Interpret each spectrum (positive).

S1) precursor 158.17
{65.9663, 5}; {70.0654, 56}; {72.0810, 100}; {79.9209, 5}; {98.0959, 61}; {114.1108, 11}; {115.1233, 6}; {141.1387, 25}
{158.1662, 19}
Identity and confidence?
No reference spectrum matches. No formula scored well. It comes off at 14.0 min.

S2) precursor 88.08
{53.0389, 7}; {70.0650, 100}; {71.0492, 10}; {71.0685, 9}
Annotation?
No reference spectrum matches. No formula scored well. It comes off at 13.8 min.

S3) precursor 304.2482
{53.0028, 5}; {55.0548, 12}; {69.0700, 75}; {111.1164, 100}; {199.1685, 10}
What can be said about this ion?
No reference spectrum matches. No formula scored well. Small ions: 111.1164 C8H15+, 69.0700 C5H9+. It comes off at 13.9 min.

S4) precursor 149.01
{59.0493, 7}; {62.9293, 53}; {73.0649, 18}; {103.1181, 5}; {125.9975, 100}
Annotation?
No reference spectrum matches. No formula scored well. It comes off at 14.0 min.

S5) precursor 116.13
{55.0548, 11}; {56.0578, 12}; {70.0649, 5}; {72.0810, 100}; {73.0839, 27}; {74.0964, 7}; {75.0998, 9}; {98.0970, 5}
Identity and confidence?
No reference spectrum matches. No formula scored well. Small ions: 74.0964 C4H12N+, 72.0810 C4H10N+. It comes off at 13.9 min.

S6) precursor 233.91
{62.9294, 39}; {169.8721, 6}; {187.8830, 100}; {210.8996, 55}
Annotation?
Reads as inorganic or metal-containing ion. It comes off at 13.9 min.

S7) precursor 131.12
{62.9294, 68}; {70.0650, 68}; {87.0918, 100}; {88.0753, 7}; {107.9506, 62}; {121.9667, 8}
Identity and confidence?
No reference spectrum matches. No formula scored well. Small ions: 87.0918 C4H11N2+. It comes off at 13.8 min.

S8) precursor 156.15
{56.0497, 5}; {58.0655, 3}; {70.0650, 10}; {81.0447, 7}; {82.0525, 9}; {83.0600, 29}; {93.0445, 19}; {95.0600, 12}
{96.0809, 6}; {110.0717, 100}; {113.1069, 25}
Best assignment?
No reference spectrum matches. No formula scored well. Small ions: 113.1069 C6H13N2+, 96.0809 C6H10N+, 83.0600 C4H7N2+, 70.0650 C4H8N+, 56.0497 C3H6N+. It comes off at 14.1 min.

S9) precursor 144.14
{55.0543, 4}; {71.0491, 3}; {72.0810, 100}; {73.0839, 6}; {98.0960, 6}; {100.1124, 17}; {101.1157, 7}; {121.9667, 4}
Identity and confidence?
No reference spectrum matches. No formula scored well. Small ions: 100.1124 C6H14N+, 72.0810 C4H10N+. It comes off at 13.7 min.

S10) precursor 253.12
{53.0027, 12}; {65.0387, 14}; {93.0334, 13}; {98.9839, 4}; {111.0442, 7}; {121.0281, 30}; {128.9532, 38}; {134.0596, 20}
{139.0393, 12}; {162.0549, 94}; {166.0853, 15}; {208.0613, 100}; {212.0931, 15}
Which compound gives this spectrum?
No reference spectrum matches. No formula scored well. Small ions: 139.0393 C7H7O3+, 111.0442 C6H7O2+, 93.0334 C6H5O+, 65.0387 C5H5+. It comes off at 13.8 min.

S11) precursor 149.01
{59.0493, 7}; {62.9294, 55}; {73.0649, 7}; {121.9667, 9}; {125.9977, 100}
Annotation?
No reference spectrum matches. No formula scored well. It comes off at 13.7 min.

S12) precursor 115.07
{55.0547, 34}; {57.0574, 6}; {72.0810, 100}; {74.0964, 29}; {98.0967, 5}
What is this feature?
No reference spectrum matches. No formula scored well. It comes off at 14.0 min.

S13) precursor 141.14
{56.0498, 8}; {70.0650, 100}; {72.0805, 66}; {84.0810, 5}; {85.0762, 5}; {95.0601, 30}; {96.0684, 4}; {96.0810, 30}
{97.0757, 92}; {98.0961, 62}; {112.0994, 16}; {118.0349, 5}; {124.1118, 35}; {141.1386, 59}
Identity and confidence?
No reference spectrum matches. No formula scored well. Small ions: 124.1118 C8H14N+, 98.0961 C6H12N+, 97.0757 C5H9N2+, 96.0810 C6H10N+, 85.0762 C4H9N2+, 72.0805 C4H10N+, 70.0650 C4H8N+, 56.0498 C3H6N+. Possible markers: 70.0650 (proline immonium). It comes off at 13.8 min.

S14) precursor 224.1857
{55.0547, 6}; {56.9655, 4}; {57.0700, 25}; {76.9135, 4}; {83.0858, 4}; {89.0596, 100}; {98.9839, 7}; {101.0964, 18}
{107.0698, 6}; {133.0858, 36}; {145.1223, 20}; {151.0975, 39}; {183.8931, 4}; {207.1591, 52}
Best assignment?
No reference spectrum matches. No formula scored well. Small ions: 151.0975 C7H11N4+, 107.0698 C4H11O3+. It comes off at 14.0 min.

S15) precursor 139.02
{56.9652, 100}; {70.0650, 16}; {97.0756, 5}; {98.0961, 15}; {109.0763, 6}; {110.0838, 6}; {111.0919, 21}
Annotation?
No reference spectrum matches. No formula scored well. It comes off at 13.7 min.

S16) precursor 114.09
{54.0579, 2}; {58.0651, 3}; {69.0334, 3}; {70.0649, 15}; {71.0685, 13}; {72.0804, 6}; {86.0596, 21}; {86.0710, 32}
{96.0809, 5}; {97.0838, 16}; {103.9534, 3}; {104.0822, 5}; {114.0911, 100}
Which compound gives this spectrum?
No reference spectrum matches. No formula scored well. Small ions: 96.0809 C6H10N+, 86.0710 C3H8N3+, 86.0596 C4H8NO+, 72.0804 C4H10N+, 70.0649 C4H8N+, 69.0334 C4H5O+, 58.0651 C3H8N+. Possible markers: 70.0649 (proline immonium). It comes off at 13.9 min.

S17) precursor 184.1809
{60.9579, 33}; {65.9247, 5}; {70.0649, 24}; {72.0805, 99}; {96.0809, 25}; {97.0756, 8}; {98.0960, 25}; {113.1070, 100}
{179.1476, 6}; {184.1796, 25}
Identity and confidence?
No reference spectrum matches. No formula scored well. Small ions: 113.1070 C6H13N2+, 98.0960 C6H12N+, 97.0756 C5H9N2+, 96.0809 C6H10N+, 72.0805 C4H10N+, 70.0649 C4H8N+. Possible markers: 70.0649 (proline immonium). It comes off at 13.9 min.

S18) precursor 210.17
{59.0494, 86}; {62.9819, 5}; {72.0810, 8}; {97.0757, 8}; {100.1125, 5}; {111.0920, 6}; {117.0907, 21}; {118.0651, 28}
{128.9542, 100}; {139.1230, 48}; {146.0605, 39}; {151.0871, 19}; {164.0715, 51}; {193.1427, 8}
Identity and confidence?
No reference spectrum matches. No formula scored well. Small ions: 139.1230 C8H15N2+, 111.0920 C6H11N2+, 97.0757 C5H9N2+. It comes off at 13.8 min.

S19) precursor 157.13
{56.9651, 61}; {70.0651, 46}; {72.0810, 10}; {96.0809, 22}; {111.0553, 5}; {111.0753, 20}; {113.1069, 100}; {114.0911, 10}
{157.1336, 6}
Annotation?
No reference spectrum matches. No formula scored well. Small ions: 113.1069 C6H13N2+. It comes off at 13.9 min.

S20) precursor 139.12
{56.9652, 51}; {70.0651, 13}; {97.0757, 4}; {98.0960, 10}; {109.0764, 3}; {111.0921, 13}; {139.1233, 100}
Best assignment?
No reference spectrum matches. No formula scored well. It comes off at 13.8 min.

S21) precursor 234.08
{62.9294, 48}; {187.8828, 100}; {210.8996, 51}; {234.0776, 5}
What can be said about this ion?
Reads as inorganic or metal-containing ion. It comes off at 13.7 min.

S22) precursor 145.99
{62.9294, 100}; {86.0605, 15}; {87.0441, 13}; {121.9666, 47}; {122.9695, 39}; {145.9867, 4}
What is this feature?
Reads as inorganic or metal-containing ion. It comes off at 13.8 min.

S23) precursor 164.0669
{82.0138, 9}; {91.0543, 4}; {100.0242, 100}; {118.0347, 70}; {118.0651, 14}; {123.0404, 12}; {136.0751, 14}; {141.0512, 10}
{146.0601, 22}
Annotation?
Probably not a sample metabolite as such: magnesium adduct ion, MgC6H10N3O+. A better scan would help confirm this. It comes off at 13.8 min.

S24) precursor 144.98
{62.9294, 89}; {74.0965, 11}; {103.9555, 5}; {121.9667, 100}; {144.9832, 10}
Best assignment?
Reads as inorganic or metal-containing ion. It comes off at 13.8 min.

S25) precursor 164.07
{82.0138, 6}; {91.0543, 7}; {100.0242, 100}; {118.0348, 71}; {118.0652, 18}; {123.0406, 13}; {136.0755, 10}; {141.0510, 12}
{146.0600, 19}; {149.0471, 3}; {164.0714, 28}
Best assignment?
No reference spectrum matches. No formula scored well. Small ions: 136.0755 C8H10NO+, 118.0652 C8H8N+, 91.0543 C7H7+. It comes off at 13.8 min.

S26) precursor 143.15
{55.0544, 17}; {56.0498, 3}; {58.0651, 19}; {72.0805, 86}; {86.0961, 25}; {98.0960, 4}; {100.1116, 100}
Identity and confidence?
The ion at 72.0805 would be the monomer if this is a proton-bound dimer. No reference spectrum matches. No formula scored well. It comes off at 13.9 min.

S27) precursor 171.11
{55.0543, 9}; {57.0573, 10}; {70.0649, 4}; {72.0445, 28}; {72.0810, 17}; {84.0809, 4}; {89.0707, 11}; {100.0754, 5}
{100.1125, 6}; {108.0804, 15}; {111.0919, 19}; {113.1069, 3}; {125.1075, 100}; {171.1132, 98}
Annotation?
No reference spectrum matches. No formula scored well. Small ions: 100.1125 C6H14N+, 89.0707 C3H9N2O+, 72.0810 C4H10N+. It comes off at 13.9 min.

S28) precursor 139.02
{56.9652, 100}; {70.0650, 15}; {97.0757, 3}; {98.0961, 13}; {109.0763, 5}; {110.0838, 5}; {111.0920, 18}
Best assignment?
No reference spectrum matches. No formula scored well. It comes off at 14.0 min.

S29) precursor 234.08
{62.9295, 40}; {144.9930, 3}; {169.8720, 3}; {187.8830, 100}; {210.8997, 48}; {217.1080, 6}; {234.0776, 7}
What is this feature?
Reads as inorganic or metal-containing ion. It comes off at 14.0 min.

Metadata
Species: Homo sapiens
Acquired on: Q Exactive
Material: urine
Extract: chloroform/methanol/water (1:3:1)
Clinical group: resistant hypertension patients
Method: pHILIC, Q Exactive, positive mode MS/MS
Smoking: NonSmoker
Title: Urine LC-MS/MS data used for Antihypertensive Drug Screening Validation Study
